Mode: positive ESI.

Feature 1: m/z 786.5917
87.0445	6	C4H7O2+
89.0602	17	C4H9O2+
117.0911	3
133.0859	11	C6H13O3+
177.1119	3
311.2940	100	C20H39O2+
312.2973	22
Interpretation: Tentatively CCCCCCCCCCCCCCCCCC(=O)OCCOCCOCCOCCOCCOCCOCCOCCOCCOCCOCCO or a related isomer (C40H80O13, [M+NH4]+). Class: Fatty Acyls. Estimated probability 0.68. It comes off at 6.0 min.
Ranked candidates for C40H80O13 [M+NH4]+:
CCCCCCCCCCCCCCCCCC(=O)OCCOCCOCCOCCOCCOCCOCCOCCOCCOCCOCCO 0.68
none of these 0.32

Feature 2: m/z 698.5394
89.0601	12	C4H9O2+
133.0859	8	C6H13O3+
311.2939	100	C20H39O2+
312.2972	25
Interpretation: [M+NH4]+ of C36H72O11; probably CCCCCCCCCCCCCCCCCC(=O)OCCOCCOCCOCCOCCOCCOCCOCCOCCO or a near isomer. Class: Fatty Acyls. Estimated probability 0.74. It comes off at 6.0 min.
Ranked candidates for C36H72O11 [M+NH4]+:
CCCCCCCCCCCCCCCCCC(=O)OCCOCCOCCOCCOCCOCCOCCOCCOCCO 0.74
none of these 0.26

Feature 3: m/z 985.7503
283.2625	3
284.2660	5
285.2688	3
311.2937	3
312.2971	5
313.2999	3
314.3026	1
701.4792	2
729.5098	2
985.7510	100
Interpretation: Tentative composition C54H106NaO13+. Another ion of the same compound would help confirm this. It comes off at 6.0 min.

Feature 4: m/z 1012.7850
101.0602	5	C5H9O2+
227.2002	20	C14H27O2+
255.2315	100	C16H31O2+
256.2349	17
283.2627	99	C18H35O2+
284.2661	20
311.2939	27	C20H39O2+
312.2973	12
313.3004	5
1012.7914	5	precursor
Interpretation: [M+NH4]+ of C54H106O15; probably CCCCCCCCCCCCCCCCCC(=O)OCCOCCOCCOCCOCCOCCOCCOCCOCCOCCOCCOCCOC(=O)CCCCCCCCCCC or a near isomer. Class: Glycerolipids. Estimated probability 0.73. It comes off at 6.0 min.
Ranked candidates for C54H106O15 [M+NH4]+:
CCCCCCCCCCCCCCCCCC(=O)OCCOCCOCCOCCOCCOCCOCCOCCOCCOCCOCCOCCOC(=O)CCCCCCCCCCC 0.73
none of these 0.27

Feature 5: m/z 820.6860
255.2314	16	C16H31O2+
283.2627	100	C18H35O2+
284.2660	21
311.2938	16	C20H39O2+
312.2971	3
Interpretation: Tentatively CCCCCCCCCCCCCCCC(=O)OCCOCCOCCOCCOCCOCCOCCOC(=O)CCCCCCCCCCCCCCC or a related isomer (C46H90O10, [M+NH4]+). Estimated probability 0.54. It comes off at 6.2 min.
Ranked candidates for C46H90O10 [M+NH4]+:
CCCCCCCCCCCCCCCC(=O)OCCOCCOCCOCCOCCOCCOCCOC(=O)CCCCCCCCCCCCCCC 0.54
none of these 0.46

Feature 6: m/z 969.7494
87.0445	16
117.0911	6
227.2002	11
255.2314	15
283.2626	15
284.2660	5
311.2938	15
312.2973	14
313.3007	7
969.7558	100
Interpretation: Low-mass fragments fit 87.0445 C4H7O2+. No confident formula. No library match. It comes off at 6.2 min.

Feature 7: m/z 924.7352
95.0859	3
227.2002	8	C14H27O2+
255.2315	100	C16H31O2+
256.2348	18
283.2627	99	C18H35O2+
284.2660	19
311.2939	8	C20H39O2+
924.7342	4	precursor
Interpretation: Tentative composition C50H102NO13+. Estimated probability 0.69. It comes off at 6.2 min.
Ranked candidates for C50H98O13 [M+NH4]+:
CCCCCCCCCCCCCCCC(=O)OCCOCCOCCOCCOCCOCCOCCOCCOCCOCCOC(=O)CCCCCCCCCCCCC (in silico) 0.19
none of these 0.81

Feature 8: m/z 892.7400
283.2627	92	C18H35O2+
284.2661	18
311.2939	100	C20H39O2+
312.2973	22
457.3408	5
892.7429	4	precursor
Interpretation: [M+NH4]+ of C50H98O11; probably CCCCCCCCCCCCCCCCCC(=O)OCCOCCOCCOCCOCCOCCOCCOCCOC(=O)CCCCCCCCCCCCCCC or a near isomer. Class: Glycerolipids. Estimated probability 0.75. It comes off at 6.2 min.
Ranked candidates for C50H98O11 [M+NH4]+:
CCCCCCCCCCCCCCCCCC(=O)OCCOCCOCCOCCOCCOCCOCCOCCOC(=O)CCCCCCCCCCCCCCC 0.75
none of these 0.25

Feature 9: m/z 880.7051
227.2003	13	C14H27O2+
255.2315	100	C16H31O2+
256.2349	17
283.2627	94	C18H35O2+
284.2660	20
311.2939	11	C20H39O2+
880.7066	4	precursor
Interpretation: Tentatively CCCCCCCCCCCCCCCCCC(=O)OCCOCCOCCOCCOCCOCCOCCOCCOCCOC(=O)CCCCCCCCCCC or a related isomer (C48H94O12, [M+NH4]+). Estimated probability 0.52. It comes off at 6.3 min.
Ranked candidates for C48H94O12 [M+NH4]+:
CCCCCCCCCCCCCCCCCC(=O)OCCOCCOCCOCCOCCOCCOCCOCCOCCOC(=O)CCCCCCCCCCC 0.52
none of these 0.48

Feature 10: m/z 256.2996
144.1746	12	C9H22N+
145.1795	2
256.2995	100	precursor
Interpretation: The ion is C17H38N+. Class: Organonitrogen compounds. Estimated probability 1.00. It comes off at 6.3 min.

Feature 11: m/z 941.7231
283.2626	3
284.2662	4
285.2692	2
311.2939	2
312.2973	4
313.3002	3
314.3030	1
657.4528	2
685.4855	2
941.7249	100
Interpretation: Tentative composition C52H102NaO12+. It comes off at 6.3 min.

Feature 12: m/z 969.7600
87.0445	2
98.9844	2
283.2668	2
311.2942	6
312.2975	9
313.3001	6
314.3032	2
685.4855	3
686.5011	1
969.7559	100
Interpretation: Low-mass fragments fit 87.0445 C4H7O2+. No confident formula. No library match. It comes off at 6.4 min.

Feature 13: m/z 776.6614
255.2314	15	C16H31O2+
283.2627	100	C18H35O2+
284.2660	20
311.2938	16	C20H39O2+
312.2971	4
Interpretation: Tentative composition C44H90NO9+. Estimated probability 0.66. It comes off at 6.4 min.
Ranked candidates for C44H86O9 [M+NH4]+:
CCCCCCCCCCCCCCCC(=O)OCCOCCOCCOCCOCCOCCOC(=O)CCCCCCCCCCCCCCC 0.45
none of these 0.55

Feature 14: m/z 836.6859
115.0755	7	C6H11O2+
117.0912	14	C6H13O2+
175.1328	6	C9H19O3+
227.2002	37	C14H27O2+
255.2314	100	C16H31O2+
256.2348	17
283.2627	97	C18H35O2+
284.2660	20
311.2939	34	C20H39O2+
312.2969	8
Interpretation: Tentatively CCCCCCCCCCCCCCCCCC(=O)OCCOCCOCCOCCOCCOCCOCCOCCOC(=O)CCCCCCCCCCC or a related isomer (C46H90O11, [M+NH4]+). Estimated probability 0.51. It comes off at 6.4 min.
Ranked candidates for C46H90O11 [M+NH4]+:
CCCCCCCCCCCCCCCCCC(=O)OCCOCCOCCOCCOCCOCCOCCOCCOC(=O)CCCCCCCCCCC 0.51
none of these 0.49

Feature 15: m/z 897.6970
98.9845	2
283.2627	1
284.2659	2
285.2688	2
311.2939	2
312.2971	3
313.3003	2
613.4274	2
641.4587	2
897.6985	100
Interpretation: The ion is C50H98NaO11+. Another ion of the same compound would help confirm this. It comes off at 6.5 min.

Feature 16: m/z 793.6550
89.0602	5
101.0601	4	C5H9O2+
227.2004	5	C14H27O2+
255.2314	68	C16H31O2+
256.2349	22
283.2626	100	C18H35O2+
284.2661	24
311.2937	11	C20H39O2+
312.2973	3
793.6516	83	precursor
Interpretation: Tentative composition C48H89O8+. Estimated probability 0.51. It comes off at 6.5 min.

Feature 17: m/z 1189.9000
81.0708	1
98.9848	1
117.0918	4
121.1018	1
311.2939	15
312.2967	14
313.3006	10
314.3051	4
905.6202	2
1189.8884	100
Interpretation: Low-mass fragments fit 121.1018 C9H13+, 81.0708 C6H9+. No confident formula. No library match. It comes off at 6.5 min.

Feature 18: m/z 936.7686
283.2627	100	C18H35O2+
284.2660	19
311.2939	96	C20H39O2+
312.2971	21
936.7703	5	precursor
Interpretation: [M+NH4]+ of C52H102O12; probably CCCCCCCCCCCCCCCCCC(=O)OCCOCCOCCOCCOCCOCCOCCOCCOCCOC(=O)CCCCCCCCCCCCCCC or a near isomer. Class: Glycerolipids. Estimated probability 0.75. It comes off at 6.5 min.
Ranked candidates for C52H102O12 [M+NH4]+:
CCCCCCCCCCCCCCCCCC(=O)OCCOCCOCCOCCOCCOCCOCCOCCOCCOC(=O)CCCCCCCCCCCCCCC 0.75
none of these 0.25

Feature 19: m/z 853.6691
87.0444	1	C4H7O2+
115.0755	2	C6H11O2+
117.0912	1	C6H13O2+
175.1325	1	C9H19O3+
311.2941	2	C20H39O2+
312.2966	2
313.2999	1
569.4019	1	C30H58NaO8+
597.4335	1	C32H62NaO8+
853.6725	100	precursor
Interpretation: Tentatively CCCCCCCCCCCCCCCCCC(=O)OCCOCCOCCOCCOCCOCCOCCOC(=O)CCCCCCCCCCCCCCC or a related isomer (C48H94O10, [M+Na]+). Class: Glycerolipids. Estimated probability 0.60. It comes off at 6.6 min.
Ranked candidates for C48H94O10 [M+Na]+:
CCCCCCCCCCCCCCCCCC(=O)OCCOCCOCCOCCOCCOCCOCCOC(=O)CCCCCCCCCCCCCCC 0.60
none of these 0.40

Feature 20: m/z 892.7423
283.2627	100	C18H35O2+
284.2660	20
311.2939	95	C20H39O2+
312.2971	21
892.7427	3	precursor
Interpretation: [M+NH4]+ of C50H98O11; probably CCCCCCCCCCCCCCCCCC(=O)OCCOCCOCCOCCOCCOCCOCCOCCOC(=O)CCCCCCCCCCCCCCC or a near isomer. Class: Glycerolipids. Estimated probability 0.75. It comes off at 6.7 min.
Ranked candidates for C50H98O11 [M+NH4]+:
CCCCCCCCCCCCCCCCCC(=O)OCCOCCOCCOCCOCCOCCOCCOCCOC(=O)CCCCCCCCCCCCCCC 0.75
none of these 0.25

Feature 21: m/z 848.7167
283.2626	100	C18H35O2+
284.2660	21
311.2938	99	C20H39O2+
312.2971	22
848.7166	4	precursor
Interpretation: [M+NH4]+ of C48H94O10; probably CCCCCCCCCCCCCCCCCC(=O)OCCOCCOCCOCCOCCOCCOCCOC(=O)CCCCCCCCCCCCCCC or a near isomer. Class: Glycerolipids. Estimated probability 0.75. It comes off at 6.7 min.
Ranked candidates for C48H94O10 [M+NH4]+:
CCCCCCCCCCCCCCCCCC(=O)OCCOCCOCCOCCOCCOCCOCCOC(=O)CCCCCCCCCCCCCCC 0.75
none of these 0.25

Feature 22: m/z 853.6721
569.4019	1	C30H58NaO8+
597.4328	1	C32H62NaO8+
853.6726	100	precursor
Interpretation: Tentatively CCCCCCCCCCCCCCCCCC(=O)OCCOCCOCCOCCOCCOCCOCCOC(=O)CCCCCCCCCCCCCCC or a related isomer (C48H94O10, [M+Na]+). Class: Glycerolipids. A better scan would help confirm this. Estimated probability 0.59. It comes off at 6.8 min.
Ranked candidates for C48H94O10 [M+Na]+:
CCCCCCCCCCCCCCCCCC(=O)OCCOCCOCCOCCOCCOCCOCCOC(=O)CCCCCCCCCCCCCCC 0.59
none of these 0.41

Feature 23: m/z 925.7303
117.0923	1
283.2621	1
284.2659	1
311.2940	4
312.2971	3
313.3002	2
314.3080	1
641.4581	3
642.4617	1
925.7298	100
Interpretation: Low-mass fragments fit 117.0923 C6H13O2+. No confident formula. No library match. It comes off at 6.9 min.

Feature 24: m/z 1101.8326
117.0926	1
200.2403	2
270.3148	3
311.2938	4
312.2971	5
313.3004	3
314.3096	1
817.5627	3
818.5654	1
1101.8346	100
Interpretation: Low-mass fragments fit 117.0926 C6H13O2+. No confident formula. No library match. It comes off at 6.9 min.

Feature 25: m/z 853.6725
569.4010	1	C30H58NaO8+
597.4331	1	C32H62NaO8+
853.6730	100	precursor
Interpretation: Tentatively CCCCCCCCCCCCCCCCCC(=O)OCCOCCOCCOCCOCCOCCOCCOC(=O)CCCCCCCCCCCCCCC or a related isomer (C48H94O10, [M+Na]+). Class: Glycerolipids. A better scan would help confirm this. Estimated probability 0.59. It comes off at 6.9 min.
Ranked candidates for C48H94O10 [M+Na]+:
CCCCCCCCCCCCCCCCCC(=O)OCCOCCOCCOCCOCCOCCOCCOC(=O)CCCCCCCCCCCCCCC 0.59
none of these 0.41

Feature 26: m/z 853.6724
115.0754	1	C6H11O2+
117.0911	1	C6H13O2+
283.2629	3	C18H35O2+
284.2660	1
569.4012	1	C30H58NaO8+
597.4312	1	C32H62NaO8+
853.6729	100	precursor
Interpretation: Tentatively CCCCCCCCCCCCCCCCCC(=O)OCCOCCOCCOCCOCCOCCOCCOC(=O)CCCCCCCCCCCCCCC or a related isomer (C48H94O10, [M+Na]+). Estimated probability 0.62. It comes off at 7.0 min.
Ranked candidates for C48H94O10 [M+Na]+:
CCCCCCCCCCCCCCCCCC(=O)OCCOCCOCCOCCOCCOCCOCCOC(=O)CCCCCCCCCCCCCCC 0.62
none of these 0.38

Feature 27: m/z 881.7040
283.2628	1	C18H35O2+
311.2943	2	C20H39O2+
312.2978	1
313.3063	1
597.4335	2	C32H62NaO8+
598.4354	1
881.7040	100	precursor
Interpretation: Tentative composition C50H98NaO10+. A better scan would help confirm this. Estimated probability 0.69. It comes off at 7.1 min.
Ranked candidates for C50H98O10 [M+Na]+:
CCCCCCCCCCCCCCCCCC(=O)OCCOCCOCCOCCOCCOCCOCCOC(=O)CCCCCCCCCCCCCCCCC 0.28
CCCCCCCCCCCCCCCCCC(=O)OCC(COCCOCCOCCOCCOCCOC)OC(=O)CCCCCCCCCCCCCCCCC 0.03
none of these 0.69

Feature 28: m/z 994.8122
283.2628	5	C18H35O2+
297.2784	98	C19H37O2+
298.2817	20
311.2940	100	C20H39O2+
312.2973	22
325.3098	4
994.8146	4	precursor
Interpretation: Tentative composition C55H112NO13+. Estimated probability 0.59. It comes off at 7.1 min.
Ranked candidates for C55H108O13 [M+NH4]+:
CCCCCCCCCCCCCCCCCC(=O)OCCOCCOCCOCCOCCOCCOCCOCCOCCOCCOC(=O)CCCCCCCCCCCCCCCC (in silico) 0.22
none of these 0.78

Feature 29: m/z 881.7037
597.4333	2	C32H62NaO8+
598.4368	1
881.7039	100	precursor
Interpretation: Tentative composition C50H98NaO10+. A better scan would help confirm this. Estimated probability 0.70. It comes off at 7.2 min.
Ranked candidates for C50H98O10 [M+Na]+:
CCCCCCCCCCCCCCCCCC(=O)OCCOCCOCCOCCOCCOCCOCCOC(=O)CCCCCCCCCCCCCCCCC 0.28
CCCCCCCCCCCCCCCCCC(=O)OCC(COCCOCCOCCOCCOCCOC)OC(=O)CCCCCCCCCCCCCCCCC 0.03
none of these 0.69

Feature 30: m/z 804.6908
283.2626	100	C18H35O2+
284.2659	21
311.2938	94	C20H39O2+
312.2971	22
Interpretation: [M+NH4]+ of C46H90O9; probably CCCCCCCCCCCCCCCCCC(=O)OCCOCCOCCOCCOCCOCCOC(=O)CCCCCCCCCCCCCCC or a near isomer. Estimated probability 0.73. It comes off at 7.2 min.
Ranked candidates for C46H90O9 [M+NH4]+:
CCCCCCCCCCCCCCCCCC(=O)OCCOCCOCCOCCOCCOCCOC(=O)CCCCCCCCCCCCCCC 0.73
none of these 0.27

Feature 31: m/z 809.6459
525.3741	1	C28H54NaO7+
553.4048	1	C30H58NaO7+
809.6461	100	precursor
Interpretation: Tentatively CCCCCCCCCCCCCCCCCC(=O)OCCOCCOCCOCCOCCOCCOC(=O)CCCCCCCCCCCCCCC or a related isomer (C46H90O9, [M+Na]+). Another ion of the same compound would help confirm this. Estimated probability 0.69. It comes off at 7.3 min.

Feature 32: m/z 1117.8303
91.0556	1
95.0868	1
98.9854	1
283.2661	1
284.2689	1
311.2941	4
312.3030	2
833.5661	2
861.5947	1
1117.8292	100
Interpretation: Low-mass fragments fit 95.0868 C7H11+, 91.0556 C7H7+. No confident formula. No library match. It comes off at 7.3 min.

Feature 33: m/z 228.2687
116.1435	22	C7H18N+
117.1469	2
228.2683	100	precursor
Interpretation: The ion is C15H34N+. Class: Organonitrogen compounds. Estimated probability 1.00. It comes off at 7.3 min.

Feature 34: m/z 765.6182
89.0610	1
117.0924	1	C6H13O2+
200.2399	1
255.2360	1
283.2628	7	C18H35O2+
284.2662	3
311.2938	2	C20H39O2+
312.3029	1
481.3589	1
765.6202	100	precursor
Interpretation: [M+Na]+ of C44H86O8; probably CCCCCCCCCCCCCCCCCC(=O)OCCOCCOCCOCCOCCOC(=O)CCCCCCCCCCCCCCC or a near isomer. Class: Glycerolipids. Another ion of the same compound would help confirm this. Estimated probability 0.72. It comes off at 7.3 min.

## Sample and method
MS platform: Q Exactive
Study design: Skin swabs from the left hip of two human corpses were collected at multiple time points during a forensic decomposition study. The design follows days since placement and the transition before and after body rupture.
Sample: run type: blank
Title: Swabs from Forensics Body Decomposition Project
